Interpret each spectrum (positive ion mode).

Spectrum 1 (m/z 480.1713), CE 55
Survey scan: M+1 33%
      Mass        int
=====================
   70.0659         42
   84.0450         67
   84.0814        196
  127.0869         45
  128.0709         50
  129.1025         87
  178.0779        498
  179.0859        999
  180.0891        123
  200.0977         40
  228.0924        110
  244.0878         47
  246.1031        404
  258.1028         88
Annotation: Fragments with one fitting formula: 129.1025 C6H13N2O+, 128.0709 C6H10NO2+, 84.0814 C5H10N+, 84.0450 C4H6NO+. Commonly read as 84.0814 (lysine or pipecolate immonium), though other structures fit. Eluted at 6.9 min.

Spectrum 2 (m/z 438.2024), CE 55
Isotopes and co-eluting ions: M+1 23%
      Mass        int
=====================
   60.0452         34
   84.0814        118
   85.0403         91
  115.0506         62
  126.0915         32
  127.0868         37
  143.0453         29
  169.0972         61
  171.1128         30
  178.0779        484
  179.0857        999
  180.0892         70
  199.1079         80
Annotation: C24H28N3O5+; most likely C24H27N3O5 as [M+H]+. No structure assigned. Eluted at 6.9 min.
Peak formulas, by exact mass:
- m/z 199.1079 C9H15N2O3+
- m/z 179.0857 C14H11+
- m/z 178.0779 C14H10+•
- m/z 169.0972 C8H13N2O2+
- m/z 115.0506 C4H7N2O2+
- m/z 85.0403 C3H5N2O+
- m/z 84.0814 C5H10N+

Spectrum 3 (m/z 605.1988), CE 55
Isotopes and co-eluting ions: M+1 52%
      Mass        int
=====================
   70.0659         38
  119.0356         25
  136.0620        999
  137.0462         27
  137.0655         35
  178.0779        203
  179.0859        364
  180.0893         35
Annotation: Ion formula probably C29H29N6O9+. Eluted at 6.9 min.
Peak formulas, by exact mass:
- m/z 179.0859 C14H11+
- m/z 178.0779 C14H10+•

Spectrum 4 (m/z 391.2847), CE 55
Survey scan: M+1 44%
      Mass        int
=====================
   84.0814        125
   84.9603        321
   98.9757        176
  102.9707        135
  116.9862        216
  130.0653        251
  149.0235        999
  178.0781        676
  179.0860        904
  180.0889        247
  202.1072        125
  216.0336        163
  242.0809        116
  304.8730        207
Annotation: Fragments with one fitting formula: 149.0235 C8H5O3+, 130.0653 C9H8N+, 84.0814 C5H10N+. Commonly read as 149.0235 (phthalate), 130.0653 (indole methylene), though other structures fit. Eluted at 6.9 min.

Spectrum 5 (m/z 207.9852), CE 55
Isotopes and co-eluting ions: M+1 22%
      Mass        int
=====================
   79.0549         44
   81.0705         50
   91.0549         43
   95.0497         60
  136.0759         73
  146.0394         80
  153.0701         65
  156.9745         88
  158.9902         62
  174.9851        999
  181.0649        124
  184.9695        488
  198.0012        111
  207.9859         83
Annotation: Likely inorganic or metal-containing ion. This scan alone may not settle the call. Eluted at 6.9 min.

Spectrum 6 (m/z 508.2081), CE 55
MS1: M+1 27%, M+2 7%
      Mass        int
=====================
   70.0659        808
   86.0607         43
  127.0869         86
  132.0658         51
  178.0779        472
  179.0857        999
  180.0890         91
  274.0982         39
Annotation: [M+H]+ of C27H29N3O7; a weak lead is O=C(NCC(=O)N1CCCC1C(=O)N1CC(O)CC1C(=O)O)OCC1c2ccccc2-c2ccccc21 or something close to it. Eluted at 6.9 min.
Peak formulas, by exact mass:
- m/z 179.0857 C14H11+
- m/z 178.0779 C14H10+•
- m/z 132.0658 C5H10NO3+
- m/z 127.0869 C6H11N2O+
- m/z 86.0607 C4H8NO+
- m/z 70.0659 C4H8N+
Chance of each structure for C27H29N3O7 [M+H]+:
- O=C(NCC(=O)N1CCCC1C(=O)N1CC(O)CC1C(=O)O)OCC1c2ccccc2-c2ccccc21, p=20%
- other, p=80%

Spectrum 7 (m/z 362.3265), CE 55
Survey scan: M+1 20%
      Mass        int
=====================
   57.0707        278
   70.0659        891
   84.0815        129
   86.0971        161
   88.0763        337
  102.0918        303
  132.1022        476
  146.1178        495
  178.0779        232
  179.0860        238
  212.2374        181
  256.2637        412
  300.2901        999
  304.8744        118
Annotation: [M+H]+ of C20H43NO4; a weak lead is CCCCCCCCCCCCN(CCOCCO)CCOCCO or something close to it. Eluted at 7.0 min.
Peak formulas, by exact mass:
- m/z 300.2901 C18H38NO2+ loss of C2H6O2
- m/z 256.2637 C16H34NO+
- m/z 212.2374 C14H30N+
- m/z 146.1178 C7H16NO2+
- m/z 132.1022 C6H14NO2+
- m/z 102.0918 C5H12NO+
- m/z 88.0763 C4H10NO+
- m/z 86.0971 C5H12N+
- m/z 84.0815 C5H10N+
- m/z 70.0659 C4H8N+
- m/z 57.0707 C4H9+
Chance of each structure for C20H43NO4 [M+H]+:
- CCCCCCCCCCCCN(CCOCCO)CCOCCO, p=54%
- other, p=46%

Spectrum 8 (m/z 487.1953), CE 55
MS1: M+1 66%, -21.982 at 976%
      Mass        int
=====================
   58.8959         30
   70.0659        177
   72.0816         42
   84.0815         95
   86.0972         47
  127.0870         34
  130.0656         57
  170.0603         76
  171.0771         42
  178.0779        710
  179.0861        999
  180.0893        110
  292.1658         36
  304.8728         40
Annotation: Fragments with one fitting formula: 130.0656 C9H8N+, 84.0815 C5H10N+, 70.0659 C4H8N+. Commonly read as 70.0659 (proline immonium), though other structures fit. Eluted at 6.8 min.

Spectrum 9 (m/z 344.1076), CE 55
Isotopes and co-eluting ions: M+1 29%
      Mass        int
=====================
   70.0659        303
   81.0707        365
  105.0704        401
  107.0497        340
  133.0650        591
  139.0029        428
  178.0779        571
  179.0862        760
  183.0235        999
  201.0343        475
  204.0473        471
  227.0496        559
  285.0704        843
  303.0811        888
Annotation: Fragments with one fitting formula: 133.0650 C9H9O+, 107.0497 C7H7O+, 105.0704 C8H9+, 81.0707 C6H9+, 70.0659 C4H8N+. Commonly read as 70.0659 (proline immonium), though other structures fit. Tentative formulas, best first: C25H14NO+, score 0.73. If right, neutral C25H13NO, [M+H]+. Eluted at 6.8 min.

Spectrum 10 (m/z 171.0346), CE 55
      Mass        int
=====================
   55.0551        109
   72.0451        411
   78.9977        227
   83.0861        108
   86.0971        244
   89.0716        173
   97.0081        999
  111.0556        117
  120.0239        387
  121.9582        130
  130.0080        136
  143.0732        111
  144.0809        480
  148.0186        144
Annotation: Fragments with one fitting formula: 111.0556 C5H7N2O+. The spectrum may be mixed. Eluted at 6.9 min.

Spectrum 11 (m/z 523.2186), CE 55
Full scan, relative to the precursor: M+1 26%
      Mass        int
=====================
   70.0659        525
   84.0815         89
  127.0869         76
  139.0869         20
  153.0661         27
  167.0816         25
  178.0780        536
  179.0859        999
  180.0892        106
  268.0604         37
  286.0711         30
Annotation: Fragments with one fitting formula: 127.0869 C6H11N2O+, 84.0815 C5H10N+, 70.0659 C4H8N+. Commonly read as 70.0659 (proline immonium), though other structures fit. Eluted at 7.0 min.

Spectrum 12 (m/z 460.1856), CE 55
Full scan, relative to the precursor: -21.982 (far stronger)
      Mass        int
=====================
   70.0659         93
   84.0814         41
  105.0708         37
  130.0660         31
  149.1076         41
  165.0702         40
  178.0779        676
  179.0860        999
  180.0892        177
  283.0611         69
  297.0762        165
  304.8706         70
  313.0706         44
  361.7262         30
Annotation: Ion formula probably C24H27N3NaO5+. This ion alone may not settle the call. Eluted at 7.0 min.
Peak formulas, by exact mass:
- m/z 297.0762 C17H13O5+
- m/z 283.0611 C16H11O5+
- m/z 179.0860 C14H11+
- m/z 178.0779 C14H10+•
- m/z 149.1076 C9H13N2+
- m/z 84.0814 C5H10N+
- m/z 70.0659 C4H8N+

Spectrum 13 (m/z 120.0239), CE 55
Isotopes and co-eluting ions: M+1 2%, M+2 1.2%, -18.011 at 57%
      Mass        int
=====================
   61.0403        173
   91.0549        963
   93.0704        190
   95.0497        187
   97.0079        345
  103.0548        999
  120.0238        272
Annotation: Unassigned. Eluted at 6.8 min.

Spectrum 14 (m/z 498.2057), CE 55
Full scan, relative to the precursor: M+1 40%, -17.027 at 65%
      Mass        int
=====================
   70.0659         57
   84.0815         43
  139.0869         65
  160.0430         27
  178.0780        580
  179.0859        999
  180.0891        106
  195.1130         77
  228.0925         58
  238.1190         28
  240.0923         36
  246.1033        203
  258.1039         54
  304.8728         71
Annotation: Fragments with one fitting formula: 139.0869 C7H11N2O+, 70.0659 C4H8N+. Eluted at 6.9 min.

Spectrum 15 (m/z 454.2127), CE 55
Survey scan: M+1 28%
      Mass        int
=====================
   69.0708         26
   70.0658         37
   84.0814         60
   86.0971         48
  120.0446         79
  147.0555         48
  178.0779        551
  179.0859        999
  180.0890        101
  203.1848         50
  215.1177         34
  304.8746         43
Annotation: Tentative formulas, best first: C28H28N3O3+, score 0.78. If right, neutral C28H27N3O3, [M+H]+. Assuming C28H28N3O3+: peaks explained: 179.0859 C14H11+, 147.0555 C8H7N2O+, 120.0446 C7H6NO+, 86.0971 C5H12N+, 84.0814 C5H10N+. Eluted at 6.8 min.

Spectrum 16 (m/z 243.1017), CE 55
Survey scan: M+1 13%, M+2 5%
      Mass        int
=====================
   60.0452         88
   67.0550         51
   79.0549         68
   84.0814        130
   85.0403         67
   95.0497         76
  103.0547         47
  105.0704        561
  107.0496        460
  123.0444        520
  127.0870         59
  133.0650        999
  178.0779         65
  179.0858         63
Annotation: Fragments with one fitting formula: 133.0650 C9H9O+, 127.0870 C6H11N2O+, 123.0444 C7H7O2+, 107.0496 C7H7O+, 105.0704 C8H9+, 95.0497 C6H7O+, 85.0403 C3H5N2O+, 84.0814 C5H10N+, 79.0549 C6H7+. Eluted at 6.9 min.

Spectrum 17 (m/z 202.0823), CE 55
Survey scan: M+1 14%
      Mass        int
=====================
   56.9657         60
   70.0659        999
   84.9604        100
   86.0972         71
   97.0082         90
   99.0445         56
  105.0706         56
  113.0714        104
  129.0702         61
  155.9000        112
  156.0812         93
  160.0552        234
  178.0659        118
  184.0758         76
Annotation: Fragments with one fitting formula: 129.0702 C10H9+, 113.0714 C5H9N2O+, 99.0445 C5H7O2+, 70.0659 C4H8N+. Commonly read as 70.0659 (proline immonium), though other structures fit. Tentative formulas, best first: C7H12N3O4+, score 0.42. Eluted at 6.9 min.

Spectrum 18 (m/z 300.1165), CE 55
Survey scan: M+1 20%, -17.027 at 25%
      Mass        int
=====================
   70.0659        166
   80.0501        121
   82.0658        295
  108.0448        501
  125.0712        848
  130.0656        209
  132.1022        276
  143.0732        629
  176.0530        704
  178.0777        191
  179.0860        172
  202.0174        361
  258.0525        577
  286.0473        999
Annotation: Fragments with one fitting formula: 132.1022 C6H14NO2+, 130.0656 C9H8N+, 125.0712 C6H9N2O+, 108.0448 C6H6NO+, 82.0658 C5H8N+, 80.0501 C5H6N+, 70.0659 C4H8N+. Commonly read as 130.0656 (indole methylene), 70.0659 (proline immonium), though other structures fit. Eluted at 6.9 min.

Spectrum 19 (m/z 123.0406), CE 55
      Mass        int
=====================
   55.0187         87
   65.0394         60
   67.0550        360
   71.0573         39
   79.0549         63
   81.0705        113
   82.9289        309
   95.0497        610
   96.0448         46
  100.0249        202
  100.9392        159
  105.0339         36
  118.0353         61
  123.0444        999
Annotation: Fragments with one fitting formula: 67.0550 C5H7+. The spectrum may be mixed. Eluted at 6.9 min.

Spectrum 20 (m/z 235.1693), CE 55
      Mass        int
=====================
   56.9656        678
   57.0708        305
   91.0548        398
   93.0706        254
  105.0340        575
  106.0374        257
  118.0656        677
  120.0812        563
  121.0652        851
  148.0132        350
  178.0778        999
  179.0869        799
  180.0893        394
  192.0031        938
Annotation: Fragments with one fitting formula: 121.0652 C8H9O+, 93.0706 C7H9+, 91.0548 C7H7+. Commonly read as 91.0548 (benzyl or tropylium), though other structures fit. Eluted at 6.9 min.

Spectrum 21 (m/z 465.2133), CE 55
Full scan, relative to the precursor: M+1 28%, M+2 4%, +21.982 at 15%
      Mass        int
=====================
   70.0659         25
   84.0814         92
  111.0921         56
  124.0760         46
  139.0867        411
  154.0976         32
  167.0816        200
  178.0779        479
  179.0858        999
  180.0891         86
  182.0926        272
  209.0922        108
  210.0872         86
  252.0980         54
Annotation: Ion formula probably C25H29N4O5+. Likely class: Fluorenes. Eluted at 6.9 min.
Peak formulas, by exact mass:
- m/z 252.0980 C11H14N3O4+
- m/z 210.0872 C9H12N3O3+
- m/z 209.0922 C10H13N2O3+
- m/z 182.0926 C8H12N3O2+
- m/z 179.0858 C14H11+
- m/z 178.0779 C14H10+•
- m/z 167.0816 C8H11N2O2+
- m/z 139.0867 C7H11N2O+
- m/z 124.0760 C7H10NO+
- m/z 111.0921 C6H11N2+
- m/z 84.0814 C5H10N+

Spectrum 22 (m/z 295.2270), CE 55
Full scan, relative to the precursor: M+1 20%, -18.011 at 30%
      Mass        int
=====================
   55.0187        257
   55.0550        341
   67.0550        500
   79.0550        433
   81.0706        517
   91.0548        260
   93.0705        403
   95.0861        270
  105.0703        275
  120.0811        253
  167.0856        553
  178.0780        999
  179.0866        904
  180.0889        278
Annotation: Fragments with one fitting formula: 105.0703 C8H9+, 95.0861 C7H11+, 93.0705 C7H9+, 91.0548 C7H7+, 81.0706 C6H9+, 79.0550 C6H7+. Commonly read as 91.0548 (benzyl or tropylium), though other structures fit. Eluted at 7.0 min.

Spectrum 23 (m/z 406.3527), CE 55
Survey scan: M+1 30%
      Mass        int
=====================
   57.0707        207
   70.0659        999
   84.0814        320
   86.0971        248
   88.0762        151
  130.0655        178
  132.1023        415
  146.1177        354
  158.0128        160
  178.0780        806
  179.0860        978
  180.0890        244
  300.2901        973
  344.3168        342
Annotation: [M+H]+ of C22H47NO5; a weak lead is CCCCCCCCCCCCN(CCOCCO)CCOCCOCCO or something close to it. Eluted at 6.8 min.
Peak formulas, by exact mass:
- m/z 344.3168 C20H42NO3+ loss of C2H6O2
- m/z 300.2901 C18H38NO2+
- m/z 146.1177 C7H16NO2+
- m/z 132.1023 C6H14NO2+
- m/z 88.0762 C4H10NO+
- m/z 86.0971 C5H12N+
- m/z 84.0814 C5H10N+
- m/z 70.0659 C4H8N+
- m/z 57.0707 C4H9+
Chance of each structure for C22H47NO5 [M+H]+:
- CCCCCCCCCCCCN(CCOCCO)CCOCCOCCO, p=57%
- other, p=43%

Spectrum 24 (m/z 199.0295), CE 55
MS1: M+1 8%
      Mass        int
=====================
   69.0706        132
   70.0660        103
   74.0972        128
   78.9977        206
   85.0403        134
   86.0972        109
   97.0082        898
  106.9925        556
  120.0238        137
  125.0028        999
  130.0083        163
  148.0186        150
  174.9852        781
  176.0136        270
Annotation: Fragments with one fitting formula: 85.0403 C3H5N2O+. Eluted at 6.9 min.

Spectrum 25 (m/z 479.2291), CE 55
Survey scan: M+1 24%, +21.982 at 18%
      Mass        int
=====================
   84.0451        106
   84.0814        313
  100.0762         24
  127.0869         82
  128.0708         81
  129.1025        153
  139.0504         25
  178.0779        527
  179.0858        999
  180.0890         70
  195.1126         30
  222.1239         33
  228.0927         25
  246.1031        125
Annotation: Ion formula probably C26H31N4O5+. Eluted at 6.9 min.
Peak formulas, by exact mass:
- m/z 246.1031 C16H12N3+
- m/z 179.0858 C14H11+
- m/z 178.0779 C14H10+•
- m/z 129.1025 C6H13N2O+
- m/z 128.0708 C6H10NO2+
- m/z 127.0869 C6H11N2O+
- m/z 84.0814 C5H10N+
- m/z 84.0451 C4H6NO+

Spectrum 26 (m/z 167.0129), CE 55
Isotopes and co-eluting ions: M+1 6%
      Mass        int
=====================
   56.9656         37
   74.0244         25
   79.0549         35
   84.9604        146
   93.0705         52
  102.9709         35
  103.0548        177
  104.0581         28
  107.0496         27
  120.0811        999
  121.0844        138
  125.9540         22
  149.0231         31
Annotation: No annotation. Eluted at 7.0 min.

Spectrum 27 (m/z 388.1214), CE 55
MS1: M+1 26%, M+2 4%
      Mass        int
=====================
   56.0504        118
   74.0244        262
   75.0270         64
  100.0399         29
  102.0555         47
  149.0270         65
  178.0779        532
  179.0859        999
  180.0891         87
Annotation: Tentatively C[S+]([O-])CCC(NC(=O)OCC1c2ccccc2-c2ccccc21)C(=O)O (C20H21NO5S, [M+H]+). Eluted at 6.9 min.
Peak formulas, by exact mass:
- m/z 179.0859 C14H11+
- m/z 178.0779 C14H10+•
- m/z 149.0270 C5H9O3S+
- m/z 102.0555 C4H8NO2+
- m/z 74.0244 C2H4NO2+
- m/z 56.0504 C3H6N+
Chance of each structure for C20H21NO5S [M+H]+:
- C[S+]([O-])CCC(NC(=O)OCC1c2ccccc2-c2ccccc21)C(=O)O, p=68%
- other, p=32%

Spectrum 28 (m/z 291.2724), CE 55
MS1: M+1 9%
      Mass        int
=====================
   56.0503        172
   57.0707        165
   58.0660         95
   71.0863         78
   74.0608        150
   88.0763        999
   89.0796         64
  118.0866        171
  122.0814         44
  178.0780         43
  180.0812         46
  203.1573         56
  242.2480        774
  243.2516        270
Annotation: C16H36NO3+; most likely C16H35NO3 as [M+H]+. No structure assigned. The selected precursor is its M+1 isotope peak. Eluted at 6.8 min.

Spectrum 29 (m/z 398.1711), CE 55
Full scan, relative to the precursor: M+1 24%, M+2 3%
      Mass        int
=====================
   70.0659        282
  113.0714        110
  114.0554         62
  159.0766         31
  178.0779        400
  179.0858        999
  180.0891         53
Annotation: Tentatively Fmoc-Cit-OH, NC(=O)NCCCC(NC(=O)OCC1c2ccccc2-c2ccccc21)C(=O)O (C21H23N3O5, [M+H]+). Eluted at 6.9 min.
Peak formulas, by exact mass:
- m/z 179.0858 C14H11+
- m/z 178.0779 C14H10+•
- m/z 114.0554 C5H8NO2+
- m/z 113.0714 C5H9N2O+
- m/z 70.0659 C4H8N+
Chance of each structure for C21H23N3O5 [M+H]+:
- Fmoc-Cit-OH, NC(=O)NCCCC(NC(=O)OCC1c2ccccc2-c2ccccc21)C(=O)O, p=68%
- NC(CCCNC(=O)NC(=O)OCC1c2ccccc2-c2ccccc21)C(=O)O, p=9%
- other, p=23%

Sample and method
Sample origin: Bacteroides thetaiotaomicron
Mass spectrometer: Thermo Q-Exactive HF
Preparation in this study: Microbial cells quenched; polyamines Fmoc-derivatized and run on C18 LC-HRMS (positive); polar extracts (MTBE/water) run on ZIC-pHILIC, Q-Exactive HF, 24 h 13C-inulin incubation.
This injection: method: Fmoc-derivatization-LC-HRMS; treatment: 13C-labelled inulin tracer; time: 24 h; material: microbial cells; strain: ATCC 29148
Data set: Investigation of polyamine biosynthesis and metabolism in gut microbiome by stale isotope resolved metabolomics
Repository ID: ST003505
